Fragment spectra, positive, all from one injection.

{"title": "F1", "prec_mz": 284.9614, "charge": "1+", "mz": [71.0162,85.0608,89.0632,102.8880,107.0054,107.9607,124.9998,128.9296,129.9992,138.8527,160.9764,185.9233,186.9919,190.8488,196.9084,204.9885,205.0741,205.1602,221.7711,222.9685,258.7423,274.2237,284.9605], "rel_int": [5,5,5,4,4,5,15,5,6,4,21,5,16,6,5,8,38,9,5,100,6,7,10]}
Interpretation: Tentatively Tris(2-chloroethyl) phosphate, O=P(OCCCl)(OCCCl)OCCCl (C6H12Cl3O4P, [M+H]+). This scan alone may not settle the call. It comes off at 696 s.
Ranked candidates for C6H12Cl3O4P [M+H]+: Tris(2-chloroethyl) phosphate, O=P(OCCCl)(OCCCl)OCCCl: 0.67; 2-[bis(2-chloroethoxy)phosphoryl]ethyl hypochlorite, O=P(CCOCl)(OCCCl)OCCCl: 0.03; not listed: 0.30

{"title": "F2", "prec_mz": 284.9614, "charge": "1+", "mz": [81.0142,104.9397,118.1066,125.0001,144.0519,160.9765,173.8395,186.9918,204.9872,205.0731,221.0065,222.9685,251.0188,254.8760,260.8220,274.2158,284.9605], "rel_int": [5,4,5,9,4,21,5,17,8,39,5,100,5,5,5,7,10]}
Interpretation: Likely Tris(2-chloroethyl) phosphate, O=P(OCCCl)(OCCCl)OCCCl (C6H12Cl3O4P, [M+H]+). Class: Organic phosphoric acids and derivatives. This scan alone may not settle the call. It comes off at 694 s.
Ranked candidates for C6H12Cl3O4P [M+H]+: Tris(2-chloroethyl) phosphate, O=P(OCCCl)(OCCCl)OCCCl: 0.89; not listed: 0.11

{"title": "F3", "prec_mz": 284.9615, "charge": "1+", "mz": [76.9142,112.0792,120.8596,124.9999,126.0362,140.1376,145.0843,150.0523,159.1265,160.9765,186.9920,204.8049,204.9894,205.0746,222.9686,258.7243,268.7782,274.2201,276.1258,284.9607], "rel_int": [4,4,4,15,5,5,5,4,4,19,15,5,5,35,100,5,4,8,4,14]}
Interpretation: Likely Tris(2-chloroethyl) phosphate, O=P(OCCCl)(OCCCl)OCCCl (C6H12Cl3O4P, [M+H]+). This scan alone may not settle the call. It comes off at 704 s.
Ranked candidates for C6H12Cl3O4P [M+H]+: Tris(2-chloroethyl) phosphate, O=P(OCCCl)(OCCCl)OCCCl: 0.85; not listed: 0.15

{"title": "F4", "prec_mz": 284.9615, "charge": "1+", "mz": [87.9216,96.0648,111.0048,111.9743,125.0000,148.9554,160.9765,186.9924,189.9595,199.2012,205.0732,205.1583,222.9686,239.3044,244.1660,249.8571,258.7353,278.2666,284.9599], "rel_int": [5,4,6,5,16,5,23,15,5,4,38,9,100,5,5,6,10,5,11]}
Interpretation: Tentatively Tris(2-chloroethyl) phosphate, O=P(OCCCl)(OCCCl)OCCCl (C6H12Cl3O4P, [M+H]+). Class: Organic phosphoric acids and derivatives. This scan alone may not settle the call. It comes off at 691 s.
Ranked candidates for C6H12Cl3O4P [M+H]+: Tris(2-chloroethyl) phosphate, O=P(OCCCl)(OCCCl)OCCCl: 0.65; 2-[bis(2-chloroethoxy)phosphoryl]ethyl hypochlorite, O=P(CCOCl)(OCCCl)OCCCl: 0.03; not listed: 0.32

{"title": "F5", "prec_mz": 301.2165, "charge": "1+", "mz": [145.1022,159.1165,173.1320,183.1166,187.1487,195.0872,199.1484,201.1273,201.1637,204.9877,205.0733,209.1322,213.1282,221.1536,223.1480,227.1438,237.1635,239.1787,241.1578,241.1951,249.8948,255.1737,258.7287,258.7701,259.1706,265.1949,284.0664,301.2159], "rel_int": [9,13,17,9,11,10,10,8,9,11,50,18,11,17,14,11,100,10,14,23,8,43,14,10,8,79,24,44], "annotation": ["","C12H15+ loss of C8H14O2","C13H17+ loss of C7H12O2","C14H15+ loss of C6H14O2","C14H19+ loss of C6H10O2","","C15H19+ loss of C5H10O2","C14H17O+ loss of C6H12O","C15H21+ loss of C5H8O2","","","","C15H17O+ loss of C5H12O","C14H21O2+ loss of C6H8","C17H19+ loss of C3H10O2","C16H19O+ loss of C4H10O","C18H21+ loss of C2H8O2","C18H23+ loss of C2H6O2","C17H21O+ loss of C3H8O","C18H25+ loss of C2H4O2","","C18H23O+ loss of C2H6O","","","","C20H25+ loss of 2 H2O","","C20H29O2+ (precursor)"]}
Interpretation: Ion C20H29O2+, likely [M+H]+ of C20H28O2; structure open. It comes off at 765 s.

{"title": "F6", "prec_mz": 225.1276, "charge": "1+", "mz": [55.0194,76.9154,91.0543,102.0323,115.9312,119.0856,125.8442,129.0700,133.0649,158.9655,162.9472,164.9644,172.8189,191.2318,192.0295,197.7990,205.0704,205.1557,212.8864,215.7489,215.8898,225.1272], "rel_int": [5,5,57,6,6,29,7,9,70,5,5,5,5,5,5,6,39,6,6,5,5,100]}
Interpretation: Fragments with one fitting formula: 129.0700 C10H9+, 119.0856 C9H11+, 91.0543 C7H7+. Possible markers: 91.0543 (benzyl or tropylium). Formula: undetermined. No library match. It comes off at 789 s.

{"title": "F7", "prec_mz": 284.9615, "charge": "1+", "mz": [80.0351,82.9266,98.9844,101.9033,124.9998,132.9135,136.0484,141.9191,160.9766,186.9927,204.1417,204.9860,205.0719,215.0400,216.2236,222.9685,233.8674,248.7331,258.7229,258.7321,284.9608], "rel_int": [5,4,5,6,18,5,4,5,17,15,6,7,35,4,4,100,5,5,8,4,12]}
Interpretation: Likely Tris(2-chloroethyl) phosphate, O=P(OCCCl)(OCCCl)OCCCl (C6H12Cl3O4P, [M+H]+). Class: Organic phosphoric acids and derivatives. This scan alone may not settle the call. It comes off at 743 s.
Ranked candidates for C6H12Cl3O4P [M+H]+: Tris(2-chloroethyl) phosphate, O=P(OCCCl)(OCCCl)OCCCl: 0.85; not listed: 0.15

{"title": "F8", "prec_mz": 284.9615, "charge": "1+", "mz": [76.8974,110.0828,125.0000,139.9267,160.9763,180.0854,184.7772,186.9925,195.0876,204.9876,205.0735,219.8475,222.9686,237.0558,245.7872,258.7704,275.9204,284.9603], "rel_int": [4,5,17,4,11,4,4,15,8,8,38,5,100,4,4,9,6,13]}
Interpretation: Likely Tris(2-chloroethyl) phosphate, O=P(OCCCl)(OCCCl)OCCCl (C6H12Cl3O4P, [M+H]+). Class: Organic phosphoric acids and derivatives. This scan alone may not settle the call. It comes off at 686 s.
Ranked candidates for C6H12Cl3O4P [M+H]+: Tris(2-chloroethyl) phosphate, O=P(OCCCl)(OCCCl)OCCCl: 0.89; not listed: 0.11

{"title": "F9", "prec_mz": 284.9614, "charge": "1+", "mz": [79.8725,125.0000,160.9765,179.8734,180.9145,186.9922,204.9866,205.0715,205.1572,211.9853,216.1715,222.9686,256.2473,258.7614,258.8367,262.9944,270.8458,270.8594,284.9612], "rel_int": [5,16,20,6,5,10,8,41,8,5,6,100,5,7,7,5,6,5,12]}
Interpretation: Likely Tris(2-chloroethyl) phosphate, O=P(OCCCl)(OCCCl)OCCCl (C6H12Cl3O4P, [M+H]+). Class: Organic phosphoric acids and derivatives. This scan alone may not settle the call. It comes off at 804 s.
Ranked candidates for C6H12Cl3O4P [M+H]+: Tris(2-chloroethyl) phosphate, O=P(OCCCl)(OCCCl)OCCCl: 0.78; not listed: 0.22

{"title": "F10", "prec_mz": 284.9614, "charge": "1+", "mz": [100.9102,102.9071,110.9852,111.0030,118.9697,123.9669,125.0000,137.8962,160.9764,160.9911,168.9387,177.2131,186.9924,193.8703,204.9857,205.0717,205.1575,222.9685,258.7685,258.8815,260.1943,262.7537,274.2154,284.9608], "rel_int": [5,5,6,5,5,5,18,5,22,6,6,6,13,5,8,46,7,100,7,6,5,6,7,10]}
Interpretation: Likely Tris(2-chloroethyl) phosphate, O=P(OCCCl)(OCCCl)OCCCl (C6H12Cl3O4P, [M+H]+). Class: Organic phosphoric acids and derivatives. This scan alone may not settle the call. It comes off at 707 s.
Ranked candidates for C6H12Cl3O4P [M+H]+: Tris(2-chloroethyl) phosphate, O=P(OCCCl)(OCCCl)OCCCl: 0.89; not listed: 0.11

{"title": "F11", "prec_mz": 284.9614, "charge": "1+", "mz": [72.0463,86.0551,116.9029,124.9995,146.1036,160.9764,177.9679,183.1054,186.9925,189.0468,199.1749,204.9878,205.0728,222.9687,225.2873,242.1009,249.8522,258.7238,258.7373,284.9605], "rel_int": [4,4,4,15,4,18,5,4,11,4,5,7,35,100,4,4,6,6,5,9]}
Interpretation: Likely Tris(2-chloroethyl) phosphate, O=P(OCCCl)(OCCCl)OCCCl (C6H12Cl3O4P, [M+H]+). This scan alone may not settle the call. It comes off at 702 s.
Ranked candidates for C6H12Cl3O4P [M+H]+: Tris(2-chloroethyl) phosphate, O=P(OCCCl)(OCCCl)OCCCl: 0.87; not listed: 0.13

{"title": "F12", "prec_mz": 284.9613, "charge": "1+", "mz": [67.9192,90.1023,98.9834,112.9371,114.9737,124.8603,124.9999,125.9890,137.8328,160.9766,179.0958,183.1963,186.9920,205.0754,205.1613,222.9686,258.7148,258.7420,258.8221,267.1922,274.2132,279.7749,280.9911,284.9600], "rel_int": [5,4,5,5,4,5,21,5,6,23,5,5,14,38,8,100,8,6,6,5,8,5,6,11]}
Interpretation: Likely Tris(2-chloroethyl) phosphate, O=P(OCCCl)(OCCCl)OCCCl (C6H12Cl3O4P, [M+H]+). Class: Organic phosphoric acids and derivatives. This scan alone may not settle the call. It comes off at 680 s.
Ranked candidates for C6H12Cl3O4P [M+H]+: Tris(2-chloroethyl) phosphate, O=P(OCCCl)(OCCCl)OCCCl: 0.87; not listed: 0.13

{"title": "F13", "prec_mz": 235.1696, "charge": "1+", "mz": [56.9000,71.9230,80.9458,96.9542,98.9766,108.0482,120.9605,125.8428,175.0730,179.1067,193.9301,205.0720,205.0852,212.9699,235.1689], "rel_int": [4,4,4,5,4,5,4,5,4,100,4,34,6,5,43], "annotation": ["","","","","","","","","","C11H15O2+ loss of C4H8","","","","","C15H23O2+ (precursor)"]}
Interpretation: Ion formula probably C15H23O2+. It comes off at 806 s.

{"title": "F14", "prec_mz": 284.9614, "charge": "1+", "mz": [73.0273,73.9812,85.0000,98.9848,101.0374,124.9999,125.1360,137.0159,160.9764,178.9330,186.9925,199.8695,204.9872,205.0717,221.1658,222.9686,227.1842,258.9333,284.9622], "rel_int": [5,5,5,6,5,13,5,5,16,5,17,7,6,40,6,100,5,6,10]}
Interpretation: Likely Tris(2-chloroethyl) phosphate, O=P(OCCCl)(OCCCl)OCCCl (C6H12Cl3O4P, [M+H]+). Class: Organic phosphoric acids and derivatives. This scan alone may not settle the call. It comes off at 791 s.
Ranked candidates for C6H12Cl3O4P [M+H]+: Tris(2-chloroethyl) phosphate, O=P(OCCCl)(OCCCl)OCCCl: 0.89; not listed: 0.11

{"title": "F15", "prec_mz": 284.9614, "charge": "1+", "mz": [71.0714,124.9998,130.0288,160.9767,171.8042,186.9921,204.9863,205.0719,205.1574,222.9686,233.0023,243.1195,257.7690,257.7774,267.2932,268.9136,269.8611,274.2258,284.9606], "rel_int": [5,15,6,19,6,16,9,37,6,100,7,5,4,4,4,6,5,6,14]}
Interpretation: Likely Tris(2-chloroethyl) phosphate, O=P(OCCCl)(OCCCl)OCCCl (C6H12Cl3O4P, [M+H]+). This scan alone may not settle the call. It comes off at 688 s.
Ranked candidates for C6H12Cl3O4P [M+H]+: Tris(2-chloroethyl) phosphate, O=P(OCCCl)(OCCCl)OCCCl: 0.87; not listed: 0.13

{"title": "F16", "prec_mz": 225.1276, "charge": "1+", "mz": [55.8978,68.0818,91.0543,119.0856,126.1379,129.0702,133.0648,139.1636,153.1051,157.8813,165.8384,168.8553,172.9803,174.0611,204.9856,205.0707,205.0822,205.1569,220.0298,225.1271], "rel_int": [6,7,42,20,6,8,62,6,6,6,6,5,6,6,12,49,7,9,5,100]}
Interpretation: Fragments with one fitting formula: 129.0702 C10H9+, 119.0856 C9H11+, 91.0543 C7H7+. Possible markers: 91.0543 (benzyl or tropylium). Formula: undetermined. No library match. It comes off at 787 s.

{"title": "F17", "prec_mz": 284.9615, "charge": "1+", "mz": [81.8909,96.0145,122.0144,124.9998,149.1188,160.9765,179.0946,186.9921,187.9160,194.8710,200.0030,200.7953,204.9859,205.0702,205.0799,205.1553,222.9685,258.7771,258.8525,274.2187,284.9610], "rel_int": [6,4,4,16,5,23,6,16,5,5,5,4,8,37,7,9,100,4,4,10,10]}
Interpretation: Likely Tris(2-chloroethyl) phosphate, O=P(OCCCl)(OCCCl)OCCCl (C6H12Cl3O4P, [M+H]+). This scan alone may not settle the call. It comes off at 712 s.
Ranked candidates for C6H12Cl3O4P [M+H]+: Tris(2-chloroethyl) phosphate, O=P(OCCCl)(OCCCl)OCCCl: 0.84; not listed: 0.16

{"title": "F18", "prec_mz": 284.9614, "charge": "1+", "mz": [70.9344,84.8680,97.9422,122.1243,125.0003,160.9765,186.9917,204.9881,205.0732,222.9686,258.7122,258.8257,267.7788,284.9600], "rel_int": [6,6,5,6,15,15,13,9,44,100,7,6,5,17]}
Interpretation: Tentatively Tris(2-chloroethyl) phosphate, O=P(OCCCl)(OCCCl)OCCCl (C6H12Cl3O4P, [M+H]+). This scan alone may not settle the call. It comes off at 672 s.
Ranked candidates for C6H12Cl3O4P [M+H]+: Tris(2-chloroethyl) phosphate, O=P(OCCCl)(OCCCl)OCCCl: 0.54; not listed: 0.46

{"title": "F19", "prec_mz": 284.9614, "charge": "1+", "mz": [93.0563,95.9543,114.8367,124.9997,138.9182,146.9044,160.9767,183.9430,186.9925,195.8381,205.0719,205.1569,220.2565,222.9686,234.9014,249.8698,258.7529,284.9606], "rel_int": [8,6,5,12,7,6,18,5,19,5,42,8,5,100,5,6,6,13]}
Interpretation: Likely Tris(2-chloroethyl) phosphate, O=P(OCCCl)(OCCCl)OCCCl (C6H12Cl3O4P, [M+H]+). Class: Organic phosphoric acids and derivatives. This scan alone may not settle the call. It comes off at 807 s.
Ranked candidates for C6H12Cl3O4P [M+H]+: Tris(2-chloroethyl) phosphate, O=P(OCCCl)(OCCCl)OCCCl: 0.85; not listed: 0.15

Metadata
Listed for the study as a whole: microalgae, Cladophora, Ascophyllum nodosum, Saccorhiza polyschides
Mass spectrometer: LTQ Orbitrap
Sample metadata: strain: CCAP 914-1; material: microalgal culture extract; extract: ethyl acetate
Dataset: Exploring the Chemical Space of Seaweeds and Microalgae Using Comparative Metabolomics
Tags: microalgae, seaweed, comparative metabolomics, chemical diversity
